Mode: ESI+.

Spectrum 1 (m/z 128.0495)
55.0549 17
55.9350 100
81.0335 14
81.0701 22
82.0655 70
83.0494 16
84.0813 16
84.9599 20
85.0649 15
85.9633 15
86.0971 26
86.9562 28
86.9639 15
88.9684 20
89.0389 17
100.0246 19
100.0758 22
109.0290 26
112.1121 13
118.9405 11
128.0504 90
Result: Best ion formula, uncertain: C9H6N+. This ion alone may not settle the call. Retention time: 2.4 min.

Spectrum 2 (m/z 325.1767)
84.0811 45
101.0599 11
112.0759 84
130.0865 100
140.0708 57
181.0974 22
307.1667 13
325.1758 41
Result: Best ion formula, uncertain: C16H25N2O5+. Retention time: 2.4 min.
Peak formulas, by exact mass: 84.0811 C5H10N+; 101.0599 C5H9O2+; 112.0759 C6H10NO+; 130.0865 C6H12NO2+; 140.0708 C7H10NO2+; 181.0974 C9H13N2O2+; 307.1667 C16H23N2O4+ (H2O lost); 325.1758 precursor

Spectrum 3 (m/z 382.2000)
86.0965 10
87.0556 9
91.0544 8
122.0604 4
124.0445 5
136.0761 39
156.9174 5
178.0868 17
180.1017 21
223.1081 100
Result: Low-mass fragments fit 136.0761 C8H10NO+, 91.0544 C7H7+, 87.0556 C3H7N2O+, 86.0965 C5H12N+. Retention time: 2.4 min.

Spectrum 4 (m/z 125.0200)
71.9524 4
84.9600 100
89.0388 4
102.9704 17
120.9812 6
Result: Reads as inorganic or metal-containing ion. Retention time: 2.4 min.

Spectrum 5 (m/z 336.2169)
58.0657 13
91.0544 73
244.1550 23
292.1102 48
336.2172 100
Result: Best ion formula, uncertain: C19H30NO4+. Retention time: 2.4 min.
Peak formulas, by exact mass: 58.0657 C3H8N+; 91.0544 C7H7+; 244.1550 C12H22NO4+ (C7H8 lost); 336.2172 precursor

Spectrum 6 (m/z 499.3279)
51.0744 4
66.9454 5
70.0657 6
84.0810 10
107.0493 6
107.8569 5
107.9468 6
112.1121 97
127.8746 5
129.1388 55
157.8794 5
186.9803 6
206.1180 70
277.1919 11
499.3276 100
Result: [M+H]+ of C28H42N4O4; a weak lead is O=C(CCc1ccccc1O)NCCCNCCCCNCCCNC(=O)CCc1ccccc1O or something close to it. Retention time: 2.4 min.
Peak formulas, by exact mass: 70.0657 C4H8N+; 84.0810 C5H10N+; 107.0493 C7H7O+; 112.1121 C7H14N+; 129.1388 C7H17N2+; 206.1180 C12H16NO2+; 277.1919 C16H25N2O2+; 499.3276 precursor
Chance of each structure for C28H42N4O4 [M+H]+: O=C(CCc1ccccc1O)NCCCNCCCCNCCCNC(=O)CCc1ccccc1O, p=0.17; NCCCNCCCCN(CCCNC(=O)CCc1ccc(O)cc1)C(=O)CCc1ccc(O)cc1 (in silico), p=0.07; O=C(CCc1ccc(O)cc1)NCCCNCCCCNCCCNC(=O)CCc1ccc(O)cc1, p=0.04; none of these, p=0.72

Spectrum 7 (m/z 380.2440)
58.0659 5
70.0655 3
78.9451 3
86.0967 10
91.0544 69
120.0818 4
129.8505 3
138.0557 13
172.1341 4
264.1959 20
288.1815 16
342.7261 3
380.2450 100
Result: Best ion formula, uncertain: C21H34NO5+. Retention time: 2.4 min.
Peak formulas, by exact mass: 58.0659 C3H8N+; 70.0655 C4H8N+; 86.0967 C5H12N+; 91.0544 C7H7+; 120.0818 C8H10N+; 138.0557 C7H8NO2+; 172.1341 C9H18NO2+; 264.1959 C16H26NO2+; 288.1815 C14H26NO5+ (C7H8 lost); 380.2450 precursor

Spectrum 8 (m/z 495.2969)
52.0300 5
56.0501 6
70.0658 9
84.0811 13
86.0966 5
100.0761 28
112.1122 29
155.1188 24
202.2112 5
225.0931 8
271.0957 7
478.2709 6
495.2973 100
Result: Likely formula C28H38N4O4 ([M+H]+, ion C28H39N4O4+). Retention time: 2.5 min.
Peak formulas, by exact mass: 56.0501 C3H6N+; 70.0658 C4H8N+; 84.0811 C5H10N+; 86.0966 C5H12N+; 100.0761 C5H10NO+; 112.1122 C7H14N+; 155.1188 C8H15N2O+; 478.2709 C28H36N3O4+ (NH3 lost); 495.2973 precursor
Chance of each structure for C28H38N4O4 [M+H]+: O=C1CC2NCCCNCCCCN(CCCN1)C(=O)CCc1ccc(O)c(c1)Oc1ccc2cc1 (in silico), p=0.13; O=C1CC(c2ccc(O)cc2)NCCCNCCCCN(C(=O)C=Cc2ccc(O)cc2)CCCN1, p=0.03; none of these, p=0.84

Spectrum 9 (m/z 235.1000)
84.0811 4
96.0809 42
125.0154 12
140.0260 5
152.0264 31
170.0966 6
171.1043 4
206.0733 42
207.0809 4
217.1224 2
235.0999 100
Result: Candidate ion formulas, none certain: C13H16ClN2+ (score 0.57, explains 83%). The first would be C13H15ClN2 as [M+H]+. If C13H16ClN2+: peaks explained: 206.0733 C12H13ClN+, 170.0966 C12H12N+, 152.0264 C8H7ClN+, 140.0260 C7H7ClN+, 125.0154 C7H6Cl+, 96.0809 C6H10N+, 84.0811 C5H10N+. Retention time: 2.5 min.

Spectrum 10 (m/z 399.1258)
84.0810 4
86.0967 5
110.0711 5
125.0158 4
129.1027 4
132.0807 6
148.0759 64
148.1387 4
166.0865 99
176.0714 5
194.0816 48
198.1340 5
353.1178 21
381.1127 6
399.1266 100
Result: [M+Na]+ of C17H20N4O6; best candidate, uncertain: Riboflavin, Cc1cc2nc3c(=O)[nH]c(=O)nc-3n(CC(O)C(O)C(O)CO)c2cc1C. This ion alone may not settle the call. Retention time: 2.5 min.
Peak formulas, by exact mass: 84.0810 C5H10N+; 86.0967 C5H12N+; 110.0711 C5H8N3+; 129.1027 C6H13N2O+; 132.0807 C9H10N+; 148.0759 C9H10NO+; 166.0865 C9H12NO2+; 176.0714 C10H10NO2+; 194.0816 C10H12NO3+; 399.1266 precursor

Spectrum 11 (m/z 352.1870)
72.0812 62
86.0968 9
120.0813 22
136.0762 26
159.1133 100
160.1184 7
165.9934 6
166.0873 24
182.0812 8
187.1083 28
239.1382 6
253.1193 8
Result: [M+H]+ of C17H25N3O5; a weak lead is Val-Ser-Phe, CC(C)C(N)C(=O)NC(CO)C(=O)NC(Cc1ccccc1)C(=O)O or something close to it. Likely class: Polypeptides. Retention time: 2.5 min.
Peak formulas, by exact mass: 72.0812 C4H10N+; 86.0968 C5H12N+; 120.0813 C8H10N+; 136.0762 C8H10NO+; 159.1133 C7H15N2O2+; 166.0873 C9H12NO2+; 182.0812 C9H12NO3+; 187.1083 C8H15N2O3+; 253.1193 C12H17N2O4+ (C5H9NO lost)
Chance of each structure for C17H25N3O5 [M+H]+: Val-Ser-Phe, CC(C)C(N)C(=O)NC(CO)C(=O)NC(Cc1ccccc1)C(=O)O, p=0.67; Ser-Val-Phe, CC(C)C(NC(=O)C(N)CO)C(=O)NC(Cc1ccccc1)C(=O)O, p=0.04; none of these, p=0.29

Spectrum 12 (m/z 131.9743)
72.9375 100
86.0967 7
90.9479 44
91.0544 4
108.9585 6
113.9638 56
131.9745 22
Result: Reads as inorganic or metal-containing ion. Retention time: 2.5 min.

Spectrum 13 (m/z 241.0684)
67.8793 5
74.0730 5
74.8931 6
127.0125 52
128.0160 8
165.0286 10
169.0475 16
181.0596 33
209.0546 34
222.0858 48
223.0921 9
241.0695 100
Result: Best ion formula, uncertain: C9H14NaO6+. This scan alone may not settle the call. Retention time: 2.5 min.

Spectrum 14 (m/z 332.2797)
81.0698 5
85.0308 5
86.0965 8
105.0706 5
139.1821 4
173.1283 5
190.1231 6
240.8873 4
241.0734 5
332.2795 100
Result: Best ion formula, uncertain: C18H38NO4+. This scan alone may not settle the call. Retention time: 2.5 min.

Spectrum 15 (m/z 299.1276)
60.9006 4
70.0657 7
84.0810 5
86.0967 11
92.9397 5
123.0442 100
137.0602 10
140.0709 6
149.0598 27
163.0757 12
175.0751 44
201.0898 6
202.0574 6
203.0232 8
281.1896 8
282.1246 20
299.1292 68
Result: Low-mass fragments fit 140.0709 C7H10NO2+, 137.0602 C8H9O2+, 123.0442 C7H7O2+, 86.0967 C5H12N+, 84.0810 C5H10N+, 70.0657 C4H8N+. Retention time: 2.5 min.

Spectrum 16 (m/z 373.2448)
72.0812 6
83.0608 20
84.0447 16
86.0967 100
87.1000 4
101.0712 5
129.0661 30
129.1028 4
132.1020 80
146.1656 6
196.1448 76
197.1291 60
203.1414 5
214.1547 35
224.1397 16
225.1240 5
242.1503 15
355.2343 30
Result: [M+H]+ of C17H32N4O5; a weak lead is Gln-Leu-Ile, CCC(C)C(NC(=O)C(CC(C)C)NC(=O)C(N)CCC(N)=O)C(=O)O or something close to it. Retention time: 2.5 min.
Peak formulas, by exact mass: 72.0812 C4H10N+; 83.0608 C4H7N2+; 84.0447 C4H6NO+; 86.0967 C5H12N+; 101.0712 C4H9N2O+; 129.0661 C5H9N2O2+; 129.1028 C6H13N2O+; 132.1020 C6H14NO2+; 146.1656 C7H20N3+; 196.1448 C10H18N3O+; 197.1291 C10H17N2O2+; 214.1547 C10H20N3O2+; 224.1397 C11H18N3O2+; 225.1240 C11H17N2O3+; 242.1503 C11H20N3O3+; 355.2343 C17H31N4O4+ (H2O lost)
Chance of each structure for C17H32N4O5 [M+H]+: Gln-Ile-Leu, CCC(C)C(NC(=O)C(N)CCC(N)=O)C(=O)NC(CC(C)C)C(=O)O, p=0.08; Gln-Leu-Ile, CCC(C)C(NC(=O)C(CC(C)C)NC(=O)C(N)CCC(N)=O)C(=O)O, p=0.05; Gln-Leu-Leu, CC(C)CC(NC(=O)C(CC(C)C)NC(=O)C(N)CCC(N)=O)C(=O)O, p=0.05; none of these, p=0.82

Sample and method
Sample origin: Rattus norvegicus
Mass spectrometer: Q Exactive
Preparation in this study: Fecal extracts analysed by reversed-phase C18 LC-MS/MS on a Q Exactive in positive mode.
Treatment: control diet
Setting: chronic disruption of rhythms
Material: feces
Title: ONR Primary - Rat - fecal
Keywords: ONR, Stool, metabolomics, sleep, GNPS
